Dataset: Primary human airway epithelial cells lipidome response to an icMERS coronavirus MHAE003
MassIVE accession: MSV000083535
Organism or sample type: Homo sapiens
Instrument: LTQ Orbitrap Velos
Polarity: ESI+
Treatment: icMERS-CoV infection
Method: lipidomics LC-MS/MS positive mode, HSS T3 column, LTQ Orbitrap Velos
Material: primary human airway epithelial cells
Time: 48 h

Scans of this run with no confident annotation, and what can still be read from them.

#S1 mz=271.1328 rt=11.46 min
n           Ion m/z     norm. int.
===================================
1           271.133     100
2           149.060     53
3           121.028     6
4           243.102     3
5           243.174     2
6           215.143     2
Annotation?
Likely bis(4-ethoxyphenyl)methanone, CCOc1ccc(C(=O)c2ccc(OCC)cc2)cc1 (C17H18O3, [M+H]+). Estimated probability 0.75.
Structure candidates for C17H18O3 [M+H]+, most likely first: bis(4-ethoxyphenyl)methanone, CCOc1ccc(C(=O)c2ccc(OCC)cc2)cc1: 0.75 | bis(3-ethyl-4-hydroxyphenyl)methanone, CCc1cc(C(=O)c2ccc(O)c(CC)c2)ccc1O: 0.03 | not listed: 0.22
Annotated peaks: 271.133: C17H19O3+ (precursor) | 243.102: C15H15O3+ (loss of C2H4) | 149.060: C9H9O2+ | 121.028: C7H5O2+

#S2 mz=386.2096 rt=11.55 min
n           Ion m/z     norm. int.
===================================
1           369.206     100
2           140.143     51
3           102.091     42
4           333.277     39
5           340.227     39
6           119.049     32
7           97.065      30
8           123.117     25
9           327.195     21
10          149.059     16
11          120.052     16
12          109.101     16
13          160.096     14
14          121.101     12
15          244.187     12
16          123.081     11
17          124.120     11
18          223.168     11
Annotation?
Fragments with one fitting formula: 140.143 C9H18N+, 123.117 C9H15+, 121.101 C9H13+, 109.101 C8H13+. Candidate ion formulas, none certain: C18H32N3O4S+ 0.12. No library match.

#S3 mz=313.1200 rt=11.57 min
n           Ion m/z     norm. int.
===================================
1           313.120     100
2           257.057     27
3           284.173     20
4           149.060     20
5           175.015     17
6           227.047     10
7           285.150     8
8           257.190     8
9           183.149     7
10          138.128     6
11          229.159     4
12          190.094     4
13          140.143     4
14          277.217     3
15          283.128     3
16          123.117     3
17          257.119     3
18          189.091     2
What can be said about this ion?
Tentative composition C17H22KO3+. Another ion of the same compound would help confirm this. Estimated probability 0.80.
Annotated peaks: 313.120: C17H22KO3+ (precursor) | 257.057: C13H14KO3+ (loss of C4H8) | 229.159: C16H21O+ (loss of CHKO2) | 227.047: C12H12KO2+ (loss of C5H10O) | 189.091: C12H13O2+ | 175.015: C8H8KO2+ | 149.060: C9H9O2+ | 123.117: C9H15+

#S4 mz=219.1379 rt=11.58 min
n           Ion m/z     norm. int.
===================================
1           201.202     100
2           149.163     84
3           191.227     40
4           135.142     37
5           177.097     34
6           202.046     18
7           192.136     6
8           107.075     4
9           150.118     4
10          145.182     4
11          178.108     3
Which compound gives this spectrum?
Tentative composition C14H19O2+. This scan alone may not settle the call. Some main peaks are unassigned, so the spectrum may be mixed.

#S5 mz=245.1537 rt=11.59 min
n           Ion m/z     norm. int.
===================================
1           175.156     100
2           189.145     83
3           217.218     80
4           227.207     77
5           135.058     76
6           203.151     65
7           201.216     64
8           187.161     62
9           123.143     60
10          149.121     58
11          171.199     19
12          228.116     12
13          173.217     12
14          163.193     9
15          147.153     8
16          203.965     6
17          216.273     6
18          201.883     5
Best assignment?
The ion is C16H21O2+. This scan alone may not settle the call. Some main peaks are unassigned, so the spectrum may be mixed.

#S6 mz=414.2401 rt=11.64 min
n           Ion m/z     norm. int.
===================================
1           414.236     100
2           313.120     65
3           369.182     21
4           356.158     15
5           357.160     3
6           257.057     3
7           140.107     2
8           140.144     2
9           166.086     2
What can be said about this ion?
Precursor loses C2H7N to 369.182. Candidate ion formulas, none certain: C21H37NO5P+ 0.22. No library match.

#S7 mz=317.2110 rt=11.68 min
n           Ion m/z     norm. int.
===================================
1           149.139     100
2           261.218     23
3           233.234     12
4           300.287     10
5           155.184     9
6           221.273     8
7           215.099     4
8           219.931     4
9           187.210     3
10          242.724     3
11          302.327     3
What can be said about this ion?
The ion is C20H29O3+. This scan alone may not settle the call.

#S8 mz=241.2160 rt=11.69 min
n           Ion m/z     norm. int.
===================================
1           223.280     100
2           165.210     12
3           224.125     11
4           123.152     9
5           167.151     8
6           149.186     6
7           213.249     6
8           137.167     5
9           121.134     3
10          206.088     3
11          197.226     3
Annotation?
Tentative composition C15H29O2+. This scan alone may not settle the call. Some main peaks are unassigned, so the spectrum may be mixed.

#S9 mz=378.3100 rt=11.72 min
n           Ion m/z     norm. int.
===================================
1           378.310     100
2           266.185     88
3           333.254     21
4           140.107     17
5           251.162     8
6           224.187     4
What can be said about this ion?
Precursor loses C2H7N to 333.254. Candidate ion formulas, none certain: C22H40N3O2+ 0.58. The first would be C22H39N3O2 as [M+H]+. Assuming C22H40N3O2+: assigned ions: 333.254 C20H33N2O2+, 266.185 C14H24N3O2+, 140.107 C8H14NO+. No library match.

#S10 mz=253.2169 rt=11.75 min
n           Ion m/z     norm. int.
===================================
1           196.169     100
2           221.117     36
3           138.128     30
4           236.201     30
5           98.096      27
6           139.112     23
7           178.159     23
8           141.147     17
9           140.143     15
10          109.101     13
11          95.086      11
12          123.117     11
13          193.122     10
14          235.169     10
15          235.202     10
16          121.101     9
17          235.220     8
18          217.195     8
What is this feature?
Tentative composition C16H29O2+. The call may need more than this one scan.

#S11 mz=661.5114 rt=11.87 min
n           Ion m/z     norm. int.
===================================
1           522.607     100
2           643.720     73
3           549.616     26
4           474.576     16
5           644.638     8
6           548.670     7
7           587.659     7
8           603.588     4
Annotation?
Likely inorganic or metal-containing ion. This scan alone may not settle the call. Estimated probability 0.78.

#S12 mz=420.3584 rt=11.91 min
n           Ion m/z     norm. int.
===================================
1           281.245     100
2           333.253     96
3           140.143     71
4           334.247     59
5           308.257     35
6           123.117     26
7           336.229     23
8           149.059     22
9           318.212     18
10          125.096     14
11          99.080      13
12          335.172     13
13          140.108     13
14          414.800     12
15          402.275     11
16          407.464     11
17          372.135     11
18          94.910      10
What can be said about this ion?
Fragments with one fitting formula: 140.143 C9H18N+, 140.108 C8H14NO+, 123.117 C9H15+. Candidate ion formulas, none certain: C25H46N3O2+ 0.35. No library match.

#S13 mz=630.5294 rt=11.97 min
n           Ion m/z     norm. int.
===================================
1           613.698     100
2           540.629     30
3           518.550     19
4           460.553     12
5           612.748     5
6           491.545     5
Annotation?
Likely inorganic or metal-containing ion. This scan alone may not settle the call. Estimated probability 0.78.

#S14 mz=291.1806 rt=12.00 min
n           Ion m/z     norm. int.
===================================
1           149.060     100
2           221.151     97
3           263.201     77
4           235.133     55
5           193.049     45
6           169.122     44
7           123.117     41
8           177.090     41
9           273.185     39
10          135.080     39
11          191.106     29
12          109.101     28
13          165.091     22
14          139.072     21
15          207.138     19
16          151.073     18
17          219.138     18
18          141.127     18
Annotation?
Fragments with one fitting formula: 123.117 C9H15+, 109.101 C8H13+. No formula scored well. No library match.

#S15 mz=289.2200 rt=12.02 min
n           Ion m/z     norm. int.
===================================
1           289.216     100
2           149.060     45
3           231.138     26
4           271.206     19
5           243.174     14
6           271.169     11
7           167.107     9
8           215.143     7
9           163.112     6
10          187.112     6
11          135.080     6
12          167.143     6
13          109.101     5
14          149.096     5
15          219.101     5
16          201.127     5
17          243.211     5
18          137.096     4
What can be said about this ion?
No formula scored well. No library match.
